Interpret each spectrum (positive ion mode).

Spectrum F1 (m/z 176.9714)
50.9994 (7), 64.9786 (8), 78.9942 (5), 95.9970 (3), 97.0048 (10, CH6O3P+), 98.9841 (54), 116.9946 (3), 158.9606 (86, CH5O5P2+), 176.9711 (100, precursor)
Annotation: Tentatively Medronic acid, O=P(O)(O)CP(=O)(O)O (CH6O6P2, [M+H]+). Eluted at 680 s.
Ranked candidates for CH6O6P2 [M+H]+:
  Medronic acid, O=P(O)(O)CP(=O)(O)O: 65%
  none of these: 35%

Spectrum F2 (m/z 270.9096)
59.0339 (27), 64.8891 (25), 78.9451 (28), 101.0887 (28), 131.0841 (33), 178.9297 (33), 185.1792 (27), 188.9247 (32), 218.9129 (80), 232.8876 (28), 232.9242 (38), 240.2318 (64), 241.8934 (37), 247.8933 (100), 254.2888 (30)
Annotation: Likely inorganic or metal-containing ion. Eluted at 680 s.

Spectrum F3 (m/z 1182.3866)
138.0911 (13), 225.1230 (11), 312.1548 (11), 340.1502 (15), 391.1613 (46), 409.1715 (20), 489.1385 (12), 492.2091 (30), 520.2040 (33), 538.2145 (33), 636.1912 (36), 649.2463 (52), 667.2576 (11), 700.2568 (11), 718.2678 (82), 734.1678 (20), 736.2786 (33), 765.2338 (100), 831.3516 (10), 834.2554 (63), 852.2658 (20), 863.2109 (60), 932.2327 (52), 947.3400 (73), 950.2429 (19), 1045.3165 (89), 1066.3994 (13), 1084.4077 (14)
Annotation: Mass differences fit H3PO4 to 1084.4077. Fragments with one fitting formula: 138.0911 C8H12NO+. Eluted at 681 s.

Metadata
Sample origin: Escherichia coli
Instrument: Orbitrap Fusion Lumos
Preparation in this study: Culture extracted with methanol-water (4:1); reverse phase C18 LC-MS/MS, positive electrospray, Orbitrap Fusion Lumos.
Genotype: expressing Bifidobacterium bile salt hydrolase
Bile acid set: unconjugated (CD)
Treatment: cholic acid and deoxycholic acid
Strain: BL21(DE3)
Material: bacterial culture
Method: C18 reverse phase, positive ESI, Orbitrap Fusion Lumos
Extract: methanol-water (4:1)
Dataset: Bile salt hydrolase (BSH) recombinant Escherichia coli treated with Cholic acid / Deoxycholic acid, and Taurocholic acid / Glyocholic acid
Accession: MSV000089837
